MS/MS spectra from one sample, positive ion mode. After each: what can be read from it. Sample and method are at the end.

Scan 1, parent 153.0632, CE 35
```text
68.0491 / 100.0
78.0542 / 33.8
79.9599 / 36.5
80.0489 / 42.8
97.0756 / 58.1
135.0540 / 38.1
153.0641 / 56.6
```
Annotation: Tentative composition C5H10N2NaO2+. This ion alone may not settle the call. (p = 0.62). RT 248 s.
Annotated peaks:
  153.0641 precursor
  80.0489 C5H6N+ (loss of H4NNaO2)
  78.0542 C2H8NO2+ (loss of C3H2NNa)
  68.0491 C4H6N+ (loss of CH4NNaO2)

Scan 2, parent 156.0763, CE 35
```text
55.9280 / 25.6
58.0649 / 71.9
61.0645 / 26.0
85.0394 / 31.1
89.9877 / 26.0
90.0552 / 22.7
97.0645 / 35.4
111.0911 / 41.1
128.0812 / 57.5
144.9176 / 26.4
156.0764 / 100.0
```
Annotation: Tentative composition C6H10N3O2+. (p = 0.78). RT 254 s.
Annotated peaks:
  156.0764 precursor
  128.0812 C5H10N3O+ (loss of CO)
  90.0552 C3H8NO2+ (loss of C3H2N2)
  85.0394 C3H5N2O+ (loss of C3H5NO)
  61.0645 C3H9O+ (loss of C3HN3O)
  58.0649 C3H8N+ (loss of C3H2N2O2)
Candidates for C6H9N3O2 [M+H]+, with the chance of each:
  0.13 1-hydroxy-5,6,7,8-tetrahydro-2H-imidazo[1,5-a]pyrazin-3-one, O=c1[nH]c(O)c2n1CCNC2
  0.87 something else

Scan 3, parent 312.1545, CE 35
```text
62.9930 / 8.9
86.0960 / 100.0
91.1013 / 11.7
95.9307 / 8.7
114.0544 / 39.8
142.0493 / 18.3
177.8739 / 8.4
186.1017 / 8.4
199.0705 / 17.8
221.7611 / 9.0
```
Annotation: Tentative composition C14H22N3O5+. (p = 0.85). RT 254 s.
Annotated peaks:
  199.0705 C8H11N2O4+
  186.1017 C11H12N3+
  142.0493 C6H8NO3+
  114.0544 C5H8NO2+
  86.0960 C5H12N+

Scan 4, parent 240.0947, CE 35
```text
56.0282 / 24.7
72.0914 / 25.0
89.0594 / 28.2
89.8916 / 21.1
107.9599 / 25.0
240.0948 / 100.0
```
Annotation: Tentative composition C8H15N3NaO4+. This ion alone may not settle the call. RT 259 s.

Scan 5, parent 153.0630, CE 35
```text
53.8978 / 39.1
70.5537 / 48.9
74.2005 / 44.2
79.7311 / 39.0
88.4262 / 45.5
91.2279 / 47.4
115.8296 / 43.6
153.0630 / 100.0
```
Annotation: Ion formula C5H10N2NaO2+; adduct and structure open. This ion alone may not settle the call. Some main peaks are unassigned, so the spectrum may be mixed. RT 245 s.

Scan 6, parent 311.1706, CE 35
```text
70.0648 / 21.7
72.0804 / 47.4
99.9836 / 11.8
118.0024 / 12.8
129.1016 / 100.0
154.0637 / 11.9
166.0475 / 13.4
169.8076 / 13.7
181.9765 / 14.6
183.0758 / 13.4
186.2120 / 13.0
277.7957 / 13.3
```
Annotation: C14H23N4O4+; most likely C14H22N4O4 as [M+H]+. No structure assigned. (p = 0.86). RT 252 s.
Annotated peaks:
  183.0758 C8H11N2O3+
  166.0475 C6H6N4O2+•
  154.0637 C11H8N+
  129.1016 C6H13N2O+
  72.0804 C4H10N+
  70.0648 C4H8N+

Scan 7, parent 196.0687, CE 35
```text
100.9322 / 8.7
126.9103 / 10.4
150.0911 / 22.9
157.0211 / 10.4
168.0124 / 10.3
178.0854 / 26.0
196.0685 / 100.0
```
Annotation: Ion formula C6H11N3NaO3+; adduct and structure open. This ion alone may not settle the call. RT 259 s.

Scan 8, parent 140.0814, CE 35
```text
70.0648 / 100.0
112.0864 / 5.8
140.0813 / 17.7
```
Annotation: C6H10N3O+; most likely C6H9N3O as [M+H]+. No structure assigned. (p = 0.71). RT 252 s.
Annotated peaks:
  140.0813 precursor
  112.0864 C5H10N3+ (loss of CO)
  70.0648 C4H8N+ (loss of C2H2N2O)

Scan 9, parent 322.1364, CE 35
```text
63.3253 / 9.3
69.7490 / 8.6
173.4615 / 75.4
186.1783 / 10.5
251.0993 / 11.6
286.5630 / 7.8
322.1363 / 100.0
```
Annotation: Ion formula C13H21N3NaO5+; adduct and structure open. A better scan would help confirm this. RT 250 s.

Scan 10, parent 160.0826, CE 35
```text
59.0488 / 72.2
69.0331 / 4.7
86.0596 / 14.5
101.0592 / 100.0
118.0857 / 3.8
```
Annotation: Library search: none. Formula: undetermined. The spectrum may be mixed. RT 246 s.

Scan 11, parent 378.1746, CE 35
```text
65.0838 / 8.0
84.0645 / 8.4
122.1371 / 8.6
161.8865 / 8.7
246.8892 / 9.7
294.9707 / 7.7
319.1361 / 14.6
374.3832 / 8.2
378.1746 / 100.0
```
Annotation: Tentative composition C16H28NO9+. A better scan would help confirm this. RT 257 s.

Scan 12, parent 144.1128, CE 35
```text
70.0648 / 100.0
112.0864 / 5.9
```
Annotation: C6H14N3O+; most likely C6H13N3O as [M+H]+. No structure assigned. (p = 0.86). RT 248 s.
Annotated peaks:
  112.0864 C5H10N3+ (loss of CH4O)
  70.0648 C4H8N+ (loss of C2H6N2O)
Candidates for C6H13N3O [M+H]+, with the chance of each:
  0.46 2-methoxypyrrolidine-1-carboximidamide, COC1CCCN1C(=N)N
  0.54 something else

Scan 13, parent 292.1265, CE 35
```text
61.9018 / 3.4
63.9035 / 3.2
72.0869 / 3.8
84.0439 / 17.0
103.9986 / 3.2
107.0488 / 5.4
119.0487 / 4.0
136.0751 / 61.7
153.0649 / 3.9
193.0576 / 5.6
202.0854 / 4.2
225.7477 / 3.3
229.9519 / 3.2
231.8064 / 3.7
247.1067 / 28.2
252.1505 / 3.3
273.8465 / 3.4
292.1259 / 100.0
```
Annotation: Ion formula C12H19N3NaO4+; adduct and structure open. A better scan would help confirm this. (p = 0.93). RT 252 s.
Annotated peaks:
  292.1259 precursor
  202.0854 C12H12NO2+ (loss of H7N2NaO2)
  193.0576 C7H10N2NaO3+ (loss of C5H9NO)
  153.0649 C7H9N2O2+
  136.0751 C8H10NO+
  119.0487 C8H7O+
  107.0488 C7H7O+
  84.0439 C4H6NO+

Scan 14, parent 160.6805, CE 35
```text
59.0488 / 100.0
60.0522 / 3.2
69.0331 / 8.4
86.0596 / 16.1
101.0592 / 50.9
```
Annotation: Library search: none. Formula: undetermined. The spectrum may be mixed. RT 246 s.

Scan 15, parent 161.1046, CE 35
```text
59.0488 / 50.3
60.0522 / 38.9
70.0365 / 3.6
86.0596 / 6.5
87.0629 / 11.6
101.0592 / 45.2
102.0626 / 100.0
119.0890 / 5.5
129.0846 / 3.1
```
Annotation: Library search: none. Formula: undetermined. The spectrum may be mixed. RT 247 s.

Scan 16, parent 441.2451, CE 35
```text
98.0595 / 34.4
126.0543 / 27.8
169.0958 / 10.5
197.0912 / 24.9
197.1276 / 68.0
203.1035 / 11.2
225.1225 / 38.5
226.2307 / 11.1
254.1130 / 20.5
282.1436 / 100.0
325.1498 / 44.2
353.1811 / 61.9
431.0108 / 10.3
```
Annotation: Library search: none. Formula: undetermined. RT 250 s.

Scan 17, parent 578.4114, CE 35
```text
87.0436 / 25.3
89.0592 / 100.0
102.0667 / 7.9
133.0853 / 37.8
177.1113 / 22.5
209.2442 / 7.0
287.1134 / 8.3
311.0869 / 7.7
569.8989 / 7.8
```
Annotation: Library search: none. Formula: undetermined. The spectrum may be mixed. RT 259 s.

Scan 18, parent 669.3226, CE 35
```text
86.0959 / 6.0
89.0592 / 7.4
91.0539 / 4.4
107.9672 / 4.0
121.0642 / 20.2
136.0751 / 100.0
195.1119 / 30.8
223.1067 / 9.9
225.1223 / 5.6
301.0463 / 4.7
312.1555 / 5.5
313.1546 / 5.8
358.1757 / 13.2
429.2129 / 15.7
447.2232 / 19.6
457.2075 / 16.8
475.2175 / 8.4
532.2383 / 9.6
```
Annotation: Tentative composition C33H45N6O9+. (p = 0.61). RT 253 s.
Annotated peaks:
  532.2383 C25H34N5O8+
  358.1757 C21H26O5+•
  225.1223 C11H17N2O3+
  223.1067 C11H15N2O3+
  195.1119 C10H15N2O2+
  136.0751 C8H10NO+
  121.0642 C8H9O+
  91.0539 C7H7+
  86.0959 C5H12N+
Candidates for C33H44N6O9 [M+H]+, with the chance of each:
  0.15 CC(C)CC(NC(=O)C1CCC(=O)N1)C(=O)NC(CO)C(=O)NC(Cc1ccc(O)cc1)C(=O)NCC(=O)NCCc1ccc(O)cc1 (in silico)
  0.85 something else

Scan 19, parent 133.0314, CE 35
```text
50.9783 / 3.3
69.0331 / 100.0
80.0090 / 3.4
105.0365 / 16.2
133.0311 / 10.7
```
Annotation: C5H9O2S+; most likely C5H8O2S as [M+H]+. No structure assigned. (p = 0.78). RT 251 s.
Annotated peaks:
  133.0311 precursor
  105.0365 C4H9OS+ (loss of CO)
  69.0331 C4H5O+ (loss of CH4OS)

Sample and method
Organism or sample type: Homo sapiens
Instrument: Obitrap ID-X Tribrid
This injection: clinical group: deceased body donor; method: HILIC, positive ESI, metabolomics; time: 790 days post-mortem; material: tibial bone; decomposition stage: Skeletonised
Title: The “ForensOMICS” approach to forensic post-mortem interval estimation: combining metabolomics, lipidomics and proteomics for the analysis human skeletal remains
